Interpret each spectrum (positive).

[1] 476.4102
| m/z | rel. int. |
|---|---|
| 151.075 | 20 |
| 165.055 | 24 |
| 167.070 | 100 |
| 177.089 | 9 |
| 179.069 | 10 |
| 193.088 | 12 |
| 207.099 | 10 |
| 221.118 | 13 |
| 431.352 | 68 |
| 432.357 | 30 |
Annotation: Precursor loses C2H7N to 431.352. Ranked ion formulas (unconfirmed): C30H54NO3+ 0.60. The first would be C30H53NO3 as [M+H]+. If C30H54NO3+: assigned ions: 431.352 C28H47O3+, 167.070 C9H11O3+, 165.055 C9H9O3+. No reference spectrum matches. RT = 10.7 min

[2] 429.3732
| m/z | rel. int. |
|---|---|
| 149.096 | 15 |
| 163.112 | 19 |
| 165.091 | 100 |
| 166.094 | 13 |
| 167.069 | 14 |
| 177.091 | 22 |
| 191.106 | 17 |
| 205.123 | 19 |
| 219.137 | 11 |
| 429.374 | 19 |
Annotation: Assigned ions: 205.123 C13H17O2+, 191.106 C12H15O2+, 177.091 C11H13O2+, 165.091 C10H13O2+, 163.112 C11H15O+, 149.096 C10H13O+. Likely formula C29H48O2 ([M+H]+, ion C29H49O2+). Estimated probability 0.72. RT = 10.7 min.
Possible structures for C29H48O2 [M+H]+ (probability): 30% C=C(C)CCCC(C)CCCC(C)CCCC1(C)CCc2c(C)c(O)c(C)c(C)c2O1 | 3% C=C(C)C(CCC(C)CCCC(C)C)CCC1(C)CCc2c(C)c(O)c(C)c(C)c2O1 | 67% not listed

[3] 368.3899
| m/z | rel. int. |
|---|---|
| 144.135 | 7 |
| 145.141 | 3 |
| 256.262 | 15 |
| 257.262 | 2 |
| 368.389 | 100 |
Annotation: Tentative composition C24H50NO+. Estimated probability 0.90. RT = 10.3 min.
Possible structures for C24H49NO [M+H]+ (probability): 22% N-octylhexadecanamide, CCCCCCCCCCCCCCCC(=O)NCCCCCCCC | 78% not listed

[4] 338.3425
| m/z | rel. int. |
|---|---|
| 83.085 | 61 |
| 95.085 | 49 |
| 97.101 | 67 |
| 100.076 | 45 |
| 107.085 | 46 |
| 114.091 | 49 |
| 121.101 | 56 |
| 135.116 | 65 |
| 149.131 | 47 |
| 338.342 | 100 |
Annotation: Fragment formulas: 135.116 C10H15+, 97.101 C7H13+. Likely formula C22H43NO ([M+H]+, ion C22H44NO+). Estimated probability 0.97. RT = 9.7 min

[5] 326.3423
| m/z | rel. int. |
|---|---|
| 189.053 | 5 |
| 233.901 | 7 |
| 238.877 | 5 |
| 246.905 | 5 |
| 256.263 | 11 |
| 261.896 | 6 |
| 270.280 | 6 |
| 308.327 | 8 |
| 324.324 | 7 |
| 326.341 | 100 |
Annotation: Precursor loses C4H8 to 270.280. Assigned ions: 270.280 C17H36NO+, 256.263 C16H34NO+. Tentative composition C21H44NO+. RT = 10.4 min

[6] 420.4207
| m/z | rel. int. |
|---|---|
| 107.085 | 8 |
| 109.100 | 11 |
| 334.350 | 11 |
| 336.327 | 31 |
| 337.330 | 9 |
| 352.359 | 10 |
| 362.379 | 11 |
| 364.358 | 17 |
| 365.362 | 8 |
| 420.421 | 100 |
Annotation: Precursor loses C4H8 to 364.358. Ranked ion formulas (unconfirmed): C28H54NO+ 0.94. The first would be C28H53NO as [M+H]+. If C28H54NO+: peaks explained: 364.358 C24H46NO+, 362.379 C25H48N+, 336.327 C22H42NO+, 109.100 C8H13+. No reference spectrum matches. RT = 10.7 min

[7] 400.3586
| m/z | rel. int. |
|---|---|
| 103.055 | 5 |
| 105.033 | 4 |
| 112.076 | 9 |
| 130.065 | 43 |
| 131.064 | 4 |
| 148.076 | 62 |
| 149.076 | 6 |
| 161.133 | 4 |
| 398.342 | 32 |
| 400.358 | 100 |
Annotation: Ranked ion formulas (unconfirmed): C27H46NO+ 0.91. The first would be C27H45NO as [M+H]+. If C27H46NO+: fragment formulas: 148.076 C9H10NO+, 130.065 C9H8N+, 112.076 C6H10NO+. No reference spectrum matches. RT = 10.2 min

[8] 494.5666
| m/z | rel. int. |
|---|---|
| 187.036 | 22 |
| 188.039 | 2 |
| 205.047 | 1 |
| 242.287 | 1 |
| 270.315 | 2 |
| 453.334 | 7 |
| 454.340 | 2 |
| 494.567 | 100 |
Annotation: Tentative composition C34H72N+. A better scan would help confirm this. RT = 10.7 min

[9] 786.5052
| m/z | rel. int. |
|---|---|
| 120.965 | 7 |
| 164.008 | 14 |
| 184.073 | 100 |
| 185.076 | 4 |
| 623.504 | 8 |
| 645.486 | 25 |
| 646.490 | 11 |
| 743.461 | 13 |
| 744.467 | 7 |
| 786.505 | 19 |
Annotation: Precursor loses C2H8NO4P to 645.486. Fragments: 743.461 C41H69NaO8P+, 164.008 C2H8NNaO4P+. Ion formula C43H74NNaO8P+; adduct and structure open. Estimated probability 0.98. RT = 11.1 min

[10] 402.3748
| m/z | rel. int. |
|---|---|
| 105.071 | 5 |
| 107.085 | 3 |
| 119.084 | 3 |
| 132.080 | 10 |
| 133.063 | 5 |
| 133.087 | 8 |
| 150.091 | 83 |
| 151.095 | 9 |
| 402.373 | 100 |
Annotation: Assigned ions: 150.091 C9H12NO+, 132.080 C9H10N+, 105.071 C8H9+. Likely formula C27H47NO ([M+H]+, ion C27H48NO+). Estimated probability 0.78. RT = 10.5 min.
Possible structures for C27H47NO [M+H]+ (probability): 18% N-octadecyl-3-phenylpropanamide, CCCCCCCCCCCCCCCCCCNC(=O)CCc1ccccc1 | 11% CCCCCCCCCCCCCCCCCCNC(=O)c1ccc(CC)cc1 (in silico) | 71% not listed

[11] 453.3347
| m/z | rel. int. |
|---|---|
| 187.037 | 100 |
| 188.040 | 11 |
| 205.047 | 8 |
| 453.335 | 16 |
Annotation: Tentative composition C28H46NaO3+. Estimated probability 0.58. RT = 10.7 min.
Possible structures for C28H46O3 [M+Na]+ (probability): 11% Cc1c(O)cc2c(c1C=O)OC(C)(CCCC(C)CCCC(C)CCCC(C)C)CC2 | 10% Cc1cc(O)c(C=O)c2c1OC(C)(CCCC(C)CCCC(C)CCCC(C)C)CC2 | 6% CC(=O)c1c(O)ccc2c1OC(C)(CCCC(C)CCCC(C)CCCC(C)C)CC2 | 4% CC(=O)c1cc2c(cc1O)OC(C)(CCCC(C)CCCC(C)CCCC(C)C)CC2 | 69% not listed

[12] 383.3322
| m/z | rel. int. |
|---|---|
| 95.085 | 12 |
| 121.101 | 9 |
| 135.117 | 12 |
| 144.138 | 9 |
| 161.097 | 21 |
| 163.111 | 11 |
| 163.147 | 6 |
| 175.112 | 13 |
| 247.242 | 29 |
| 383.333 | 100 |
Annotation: By mass alone: 163.111 C11H15O+, 135.117 C10H15+, 95.085 C7H11+. Formula: undetermined. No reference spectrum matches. RT = 10.6 min

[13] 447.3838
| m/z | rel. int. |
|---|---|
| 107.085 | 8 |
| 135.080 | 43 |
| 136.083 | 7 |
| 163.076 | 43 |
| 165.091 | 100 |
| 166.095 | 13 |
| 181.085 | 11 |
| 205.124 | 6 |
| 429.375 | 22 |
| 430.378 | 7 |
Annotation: Peaks explained: 181.085 C10H13O3+, 165.091 C10H13O2+, 163.076 C10H11O2+, 135.080 C9H11O+. Likely formula C29H50O3 ([M+H]+, ion C29H51O3+). Likely class: Prenol lipids. Estimated probability 0.86. RT = 11.0 min.
Possible structures for C29H50O3 [M+H]+ (probability): 50% Tocopherylquinone, CC1=C(C)C(=O)C(CCC(C)(O)CCCC(C)CCCC(C)CCCC(C)C)=C(C)C1=O | 6% CC1=C(C)C(=O)C2(CCC(C)CCCC(C)CCCC(C)CCCC(C)C)OC2(C)C1=O | 6% CC1=C(C)C2=C(CCC(C)(CCCC(C)CCCC(C)CCCC(C)C)O2)C(C)(O)C1=O | 5% Cc1c(O)c(C)c2c(c1CO)OC(C)(CCCC(C)CCCC(C)CCCC(C)C)CC2 | 4% CC1=C(C)C(C)(O)C(=O)C2=C1OC(C)(CCCC(C)CCCC(C)CCCC(C)C)CC2 | 29% not listed

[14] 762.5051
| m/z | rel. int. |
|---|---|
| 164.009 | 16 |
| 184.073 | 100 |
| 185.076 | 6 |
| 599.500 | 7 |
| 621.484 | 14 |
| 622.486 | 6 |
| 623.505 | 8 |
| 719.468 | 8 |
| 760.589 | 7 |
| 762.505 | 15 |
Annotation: Precursor loses C2H8NO4P to 621.484. Tentative composition C41H74NNaO8P+. Likely class: Glycerophospholipids. Estimated probability 0.64. RT = 10.9 min

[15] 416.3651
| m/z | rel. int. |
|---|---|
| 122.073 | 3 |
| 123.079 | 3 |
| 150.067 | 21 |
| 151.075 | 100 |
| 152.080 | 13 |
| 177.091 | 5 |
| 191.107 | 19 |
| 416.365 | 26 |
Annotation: Ranked ion formulas (unconfirmed): C24H51NO2P+ 0.11. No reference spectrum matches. RT = 10.9 min

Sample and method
Source given for the study: food metagenome
Acquired on: maXis
Study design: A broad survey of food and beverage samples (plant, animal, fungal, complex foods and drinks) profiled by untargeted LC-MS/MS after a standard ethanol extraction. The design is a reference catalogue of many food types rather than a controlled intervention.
Setting: solid material, frozen
Material: Egg_omelet_or_scrambled_egg_made_with_butter
Extract: ethanol-water (19:1)
Method: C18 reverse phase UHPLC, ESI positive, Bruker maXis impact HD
Study: GFOP - Food - Beverage - Data set 1
Keywords: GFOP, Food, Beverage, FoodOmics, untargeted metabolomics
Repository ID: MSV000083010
